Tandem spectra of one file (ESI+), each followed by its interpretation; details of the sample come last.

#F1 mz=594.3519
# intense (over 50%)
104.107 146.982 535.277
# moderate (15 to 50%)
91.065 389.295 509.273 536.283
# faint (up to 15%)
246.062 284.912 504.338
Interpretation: Ion C30H54NNaO7P+, likely [M+Na]+ of C30H54NO7P; structure open. Class: Glycerophospholipids. Observed at 417 s.
Assigned peaks: 535.277 = C27H45NaO7P+ (C3H9N lost); 504.338 = C30H49O4P+•; 146.982 = C2H5NaO4P+; 104.107 = C5H14NO+

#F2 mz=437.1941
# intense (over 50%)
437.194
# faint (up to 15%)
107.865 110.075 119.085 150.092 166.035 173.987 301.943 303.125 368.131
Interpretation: Best ion formula, uncertain: C24H30NaO6+. A better scan would help confirm this. Observed at 360 s.

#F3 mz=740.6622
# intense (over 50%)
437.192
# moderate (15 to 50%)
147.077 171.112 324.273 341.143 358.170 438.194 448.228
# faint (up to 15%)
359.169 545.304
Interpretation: No annotation. Observed at 375 s.

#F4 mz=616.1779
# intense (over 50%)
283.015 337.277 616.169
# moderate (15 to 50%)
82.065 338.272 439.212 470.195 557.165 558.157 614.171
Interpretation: By mass alone: 82.065 C5H8N+. Observed at 377 s.

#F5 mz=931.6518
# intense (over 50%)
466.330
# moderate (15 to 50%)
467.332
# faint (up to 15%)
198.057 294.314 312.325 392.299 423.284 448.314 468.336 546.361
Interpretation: Best ion formula, uncertain: C46H97N2O12P2+. Observed at 451 s.
Assigned peaks: 546.361 = C28H52NO9+; 392.299 = C20H42NO6+; 312.325 = C20H42NO+; 294.314 = C20H40N+

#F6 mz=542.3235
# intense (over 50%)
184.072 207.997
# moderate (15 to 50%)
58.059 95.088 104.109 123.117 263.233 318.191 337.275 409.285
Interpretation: Ion formula C28H49NO7P+; adduct and structure open. Observed at 374 s.

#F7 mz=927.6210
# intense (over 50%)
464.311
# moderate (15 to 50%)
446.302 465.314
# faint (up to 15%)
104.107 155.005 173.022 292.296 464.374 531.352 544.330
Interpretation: Tentatively the lipid LPE O-18:2 (C23H46NO6P, [2M+H]+). This ion alone may not settle the call. Observed at 420 s.
Assigned peaks: 464.374 = C28H50NO4+; 464.311 = C23H47NO6P+; 446.302 = C23H45NO5P+; 104.107 = C5H14NO+

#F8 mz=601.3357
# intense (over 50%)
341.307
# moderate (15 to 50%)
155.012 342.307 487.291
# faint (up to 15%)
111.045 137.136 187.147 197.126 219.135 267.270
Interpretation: Tentatively the lipid LPI 18:0 (C27H53O12P, [M+H]+). Observed at 436 s.
Assigned peaks: 487.291 = C25H43O9+; 341.307 = C21H41O3+

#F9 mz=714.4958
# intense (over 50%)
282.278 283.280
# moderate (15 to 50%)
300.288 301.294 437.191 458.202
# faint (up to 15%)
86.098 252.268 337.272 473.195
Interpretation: Unknown. Observed at 380 s.

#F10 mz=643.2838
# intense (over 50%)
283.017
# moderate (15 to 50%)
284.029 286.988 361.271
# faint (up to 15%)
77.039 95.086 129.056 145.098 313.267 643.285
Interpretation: Tentatively the lipid LPI 20:4 (C29H49O12P, [M+Na]+). A better scan would help confirm this. Observed at 375 s.
Assigned peaks: 643.285 = C29H49NaO12P+ precursor; 361.271 = C21H38NaO3+; 129.056 = C6H9O3+; 95.086 = C7H11+; 77.039 = C6H5+

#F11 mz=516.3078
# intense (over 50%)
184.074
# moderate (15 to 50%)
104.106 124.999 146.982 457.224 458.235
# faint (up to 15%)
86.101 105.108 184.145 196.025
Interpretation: Ion C26H47NO7P+, likely [M+H]+ of C26H46NO7P; structure open. Observed at 380 s.

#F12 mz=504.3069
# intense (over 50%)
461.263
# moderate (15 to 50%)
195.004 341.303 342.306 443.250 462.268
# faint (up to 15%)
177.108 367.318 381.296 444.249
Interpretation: Tentatively the lipid LPE 18:0 (C23H48NO7P, [M+Na]+). Observed at 437 s.
Assigned peaks: 461.263 = C21H43NaO7P+ (C2H5N lost); 444.249 = C20H40NNaO6P+ (C3H8O lost); 443.250 = C21H41NaO6P+ (C2H7NO lost); 381.296 = C21H42NaO4+; 367.318 = C21H44NaO3+; 341.303 = C21H41O3+

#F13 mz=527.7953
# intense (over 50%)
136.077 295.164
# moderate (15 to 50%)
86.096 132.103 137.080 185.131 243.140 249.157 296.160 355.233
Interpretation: By mass alone: 132.103 C6H14NO2+, 86.096 C5H12N+. Observed at 283 s.

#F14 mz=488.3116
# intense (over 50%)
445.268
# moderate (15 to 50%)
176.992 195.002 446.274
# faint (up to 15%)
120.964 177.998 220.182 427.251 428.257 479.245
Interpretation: Tentatively the lipid LPE O-18:1 (C23H48NO6P, [M+Na]+). Observed at 451 s.
Assigned peaks: 445.268 = C21H43NaO6P+ (C2H5N lost); 195.002 = C3H9NaO6P+; 176.992 = C3H7NaO5P+

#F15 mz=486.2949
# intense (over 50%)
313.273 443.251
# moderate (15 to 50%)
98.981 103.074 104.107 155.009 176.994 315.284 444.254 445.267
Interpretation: Best ion formula, uncertain: C23H46NNaO6P+. Observed at 418 s.

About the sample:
Sample origin: Homo sapiens
Acquired on: maXis
Study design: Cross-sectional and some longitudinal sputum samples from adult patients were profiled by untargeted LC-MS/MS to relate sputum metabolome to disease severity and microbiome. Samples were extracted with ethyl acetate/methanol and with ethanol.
Material: sputum
Method: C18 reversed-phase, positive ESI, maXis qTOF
Title: Cross Sectional CF Sputum Samples
